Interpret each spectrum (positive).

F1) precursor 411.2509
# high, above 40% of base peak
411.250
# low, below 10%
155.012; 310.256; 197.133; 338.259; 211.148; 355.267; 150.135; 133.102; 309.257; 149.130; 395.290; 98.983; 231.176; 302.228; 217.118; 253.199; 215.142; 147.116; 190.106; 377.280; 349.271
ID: Tentative composition C24H36NaO4+. This scan alone may not settle the call. Retention 7.6 min.

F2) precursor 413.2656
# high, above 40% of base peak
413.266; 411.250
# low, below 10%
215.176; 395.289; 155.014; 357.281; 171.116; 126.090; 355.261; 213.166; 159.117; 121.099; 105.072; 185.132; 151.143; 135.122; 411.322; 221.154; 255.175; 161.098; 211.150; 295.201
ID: Tentative composition C24H38NaO4+. Retention 7.6 min.

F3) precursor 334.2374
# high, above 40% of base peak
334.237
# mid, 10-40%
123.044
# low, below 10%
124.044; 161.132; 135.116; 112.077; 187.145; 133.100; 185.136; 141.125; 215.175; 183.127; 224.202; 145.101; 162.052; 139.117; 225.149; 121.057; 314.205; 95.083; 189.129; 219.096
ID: Composition C20H32NO3+; not identified further. Retention 7.6 min.

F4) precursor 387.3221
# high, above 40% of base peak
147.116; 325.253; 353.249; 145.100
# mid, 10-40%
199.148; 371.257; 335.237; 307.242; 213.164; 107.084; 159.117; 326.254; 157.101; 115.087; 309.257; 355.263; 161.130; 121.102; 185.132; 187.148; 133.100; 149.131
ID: By mass alone: 159.117 C12H15+, 157.101 C12H13+, 147.116 C11H15+, 121.102 C9H13+, 115.087 C5H11N2O+. Retention 7.6 min.

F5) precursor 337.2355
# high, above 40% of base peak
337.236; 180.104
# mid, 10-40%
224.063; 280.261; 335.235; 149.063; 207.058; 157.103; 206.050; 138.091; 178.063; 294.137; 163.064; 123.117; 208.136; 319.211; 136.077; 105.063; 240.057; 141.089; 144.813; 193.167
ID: By mass alone: 136.077 C8H10NO+, 123.117 C9H15+. Commonly read as 136.077 (tyrosine immonium), though other structures fit. Retention 7.7 min.

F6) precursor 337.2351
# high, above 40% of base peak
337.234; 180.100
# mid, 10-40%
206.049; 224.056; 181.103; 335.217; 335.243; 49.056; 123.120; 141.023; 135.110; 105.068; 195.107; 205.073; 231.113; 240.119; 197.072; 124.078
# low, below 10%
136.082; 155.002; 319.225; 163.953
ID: Mass differences fit H2O to 319.225. Retention 7.7 min.

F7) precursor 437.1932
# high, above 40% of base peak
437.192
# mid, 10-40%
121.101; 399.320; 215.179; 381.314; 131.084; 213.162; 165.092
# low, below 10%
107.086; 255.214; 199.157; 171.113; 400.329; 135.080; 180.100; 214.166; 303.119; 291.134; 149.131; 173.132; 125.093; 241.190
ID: Tentatively Eplerenone, COC(=O)C1CC2=CC(=O)CCC2(C)C23OC2CC2(C)C(CCC24CCC(=O)O4)C13 (C24H30O6, [M+Na]+). Retention 7.8 min.

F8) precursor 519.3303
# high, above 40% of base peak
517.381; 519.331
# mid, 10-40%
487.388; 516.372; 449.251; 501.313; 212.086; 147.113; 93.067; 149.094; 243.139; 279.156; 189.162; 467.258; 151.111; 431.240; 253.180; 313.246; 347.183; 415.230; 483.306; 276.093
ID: Tentative composition C30H47O7+. Retention 7.8 min.

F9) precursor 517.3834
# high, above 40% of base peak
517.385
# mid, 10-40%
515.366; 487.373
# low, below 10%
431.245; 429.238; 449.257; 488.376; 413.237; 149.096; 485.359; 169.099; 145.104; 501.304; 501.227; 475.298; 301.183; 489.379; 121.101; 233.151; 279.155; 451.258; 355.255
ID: Ranked ion formulas (unconfirmed): C27H53N2O7+, score 0.32. Mass differences fit CH2O to 487.373, CH4O to 485.359. By mass alone: 121.101 C9H13+. Retention 7.9 min.

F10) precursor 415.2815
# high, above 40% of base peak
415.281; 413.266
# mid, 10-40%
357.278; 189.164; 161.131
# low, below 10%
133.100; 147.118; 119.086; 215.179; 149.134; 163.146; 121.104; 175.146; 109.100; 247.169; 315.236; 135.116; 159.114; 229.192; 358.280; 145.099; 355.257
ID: Composition C24H40NaO4+; not identified further. Retention 7.9 min.

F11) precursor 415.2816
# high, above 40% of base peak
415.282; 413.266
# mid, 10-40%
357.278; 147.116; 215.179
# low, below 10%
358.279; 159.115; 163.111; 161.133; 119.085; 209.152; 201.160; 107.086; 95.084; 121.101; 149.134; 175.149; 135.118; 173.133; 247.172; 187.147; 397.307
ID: Composition C24H40NaO4+; not identified further. Retention 8.0 min.

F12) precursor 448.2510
# high, above 40% of base peak
132.011 [C4H6NO2S+]; 402.245 [C24H36NO2S+ loss of CH2O2]; 147.114; 388.230 [C23H34NO2S+ loss of C2H4O2]
# mid, 10-40%
119.086 [C9H11+]; 448.248 [C25H38NO4S+ precursor]; 145.101 [C11H13+]; 149.094; 137.059 [C8H9O2+]; 137.041 [C8H9S+]; 151.076; 403.246; 109.102 [C8H13+]; 169.102 [C13H13+]; 105.069; 263.171 [C16H25NS+•]; 131.083; 116.070 [C5H10NO2+]; 129.069 [C10H9+]; 131.016 [C5H7O2S+]; 253.192; 143.089 [C8H15S+]
ID: Tentative composition C25H38NO4S+. (p = 0.58). Retention 8.1 min.

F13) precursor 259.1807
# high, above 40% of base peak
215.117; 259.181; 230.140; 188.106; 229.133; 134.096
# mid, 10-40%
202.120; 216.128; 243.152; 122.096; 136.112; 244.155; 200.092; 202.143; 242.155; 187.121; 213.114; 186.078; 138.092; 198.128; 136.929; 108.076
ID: Tentative composition C16H23N2O+. Retention 8.1 min.

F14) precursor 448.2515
# high, above 40% of base peak
132.012 [C4H6NO2S+]; 448.250 [C25H38NO4S+ precursor]; 388.231 [C23H34NO2S+ loss of C2H4O2]
# mid, 10-40%
402.243 [C24H36NO2S+ loss of CH2O2]; 146.026; 403.253 [C24H37NO2S+•]; 133.102 [C10H13+]; 119.085 [C9H11+]; 131.084; 117.074 [C6H13S+]; 192.031; 159.117 [C12H15+]; 107.085 [C8H11+]
# low, below 10%
105.072 [C5H13S+]; 185.132 [C14H17+]; 213.159; 129.070 [C10H9+]; 143.085 [C11H11+]; 151.076; 169.103; 145.100 [C11H13+]; 342.227 [C22H32NS+]
ID: Tentative composition C25H38NO4S+. This scan alone may not settle the call. (p = 0.76). Retention 8.2 min.

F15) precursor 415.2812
# high, above 40% of base peak
415.280 [C24H40NaO4+ precursor]; 413.268
# mid, 10-40%
255.212 [C19H27+]; 273.220; 353.319; 297.257; 147.113; 257.227 [C19H29+]; 133.101 [C10H13+]; 256.216; 133.065 [C9H9O+]; 161.130; 105.070 [C8H9+]; 199.148 [C15H19+]; 283.240; 159.118; 149.136; 397.302; 123.114; 135.119; 173.133 [C13H17+]; 399.326
ID: Composition C24H40NaO4+; not identified further. (p = 0.95). Retention 8.2 min.

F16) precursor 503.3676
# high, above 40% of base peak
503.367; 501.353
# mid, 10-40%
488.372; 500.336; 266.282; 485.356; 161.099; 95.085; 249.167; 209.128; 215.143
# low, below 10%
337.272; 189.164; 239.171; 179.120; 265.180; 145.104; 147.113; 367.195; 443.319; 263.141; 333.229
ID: Mass differences fit H2O to 485.356. Retention 8.2 min.

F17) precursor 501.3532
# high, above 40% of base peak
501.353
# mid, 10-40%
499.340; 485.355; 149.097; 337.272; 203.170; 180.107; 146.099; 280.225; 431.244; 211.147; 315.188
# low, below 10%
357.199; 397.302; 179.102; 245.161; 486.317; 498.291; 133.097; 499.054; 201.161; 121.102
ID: By mass alone: 133.097 C5H13N2O2+, 121.102 C9H13+. Retention 8.3 min.

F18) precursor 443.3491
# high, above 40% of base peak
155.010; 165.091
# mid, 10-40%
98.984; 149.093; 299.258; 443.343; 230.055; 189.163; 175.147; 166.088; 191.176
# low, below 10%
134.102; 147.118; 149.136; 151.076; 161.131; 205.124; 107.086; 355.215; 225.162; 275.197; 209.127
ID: Composition C29H47O3+; not identified further. This scan alone may not settle the call. Much of the strong signal is not assigned to this ion. Retention 8.4 min.

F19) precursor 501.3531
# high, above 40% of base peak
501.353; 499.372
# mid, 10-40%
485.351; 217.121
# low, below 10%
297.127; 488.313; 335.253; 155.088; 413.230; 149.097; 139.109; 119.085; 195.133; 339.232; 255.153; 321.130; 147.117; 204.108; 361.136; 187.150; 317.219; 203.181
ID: By mass alone: 147.117 C11H15+, 119.085 C9H11+. Retention 8.5 min.

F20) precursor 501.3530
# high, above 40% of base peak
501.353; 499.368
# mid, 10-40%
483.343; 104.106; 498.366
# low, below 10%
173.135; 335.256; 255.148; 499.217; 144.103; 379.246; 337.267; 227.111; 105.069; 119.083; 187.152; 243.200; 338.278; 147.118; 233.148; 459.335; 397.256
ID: Mass differences fit H2O to 483.343. By mass alone: 144.103 C7H14NO2+, 105.069 C8H9+, 104.106 C5H14NO+. Commonly read as 104.106 (choline), though other structures fit. Retention 8.5 min.

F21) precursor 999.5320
# high, above 40% of base peak
999.531 [C51H76N8NaO9S+ precursor]; 935.533; 936.542
# mid, 10-40%
204.088; 434.310
# low, below 10%
243.113; 120.084 [C5H14NS+]; 129.098; 446.245; 274.139; 937.548; 596.337; 205.101; 227.173; 521.249; 159.095 [C7H15N2S+]; 608.374; 521.351; 713.326; 518.370; 736.397; 505.233
ID: Tentative composition C51H76N8NaO9S+. (p = 0.61). Retention 8.5 min.
Chance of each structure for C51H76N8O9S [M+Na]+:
- CCC(C)C1N=C(O)C(Cc2ccccc2)N=C(O)C(CC(C)C)N=C(O)C2CCCN2C(=O)C(Cc2ccccc2)N=C(O)C(C(C)C)N=C(O)C(CC(C)C)N=C(O)C(CC[S+](C)[O-])N=C1O 0.15
- none of these 0.85

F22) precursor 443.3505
# high, above 40% of base peak
165.091 [C10H13O2+]
# mid, 10-40%
149.094; 119.088; 166.098; 189.163 [C14H21+]; 135.118; 155.009
# low, below 10%
217.163; 137.097 [C9H13O+]; 107.084; 147.114; 150.101; 171.116 [C13H15+]; 131.085 [C10H11+]; 357.286; 121.100 [C9H13+]; 255.133; 175.145; 108.080; 109.099; 151.074; 213.169
ID: Tentative composition C29H47O3+. Likely class: Prenol lipids. (p = 0.83). Retention 8.6 min.

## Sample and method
Species: Homo sapiens
Instrument: maXis
Study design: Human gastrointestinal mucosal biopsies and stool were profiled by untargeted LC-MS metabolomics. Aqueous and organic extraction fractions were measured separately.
Method: aqueous extract, maXis
Material: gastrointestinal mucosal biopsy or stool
Title: Human dataset
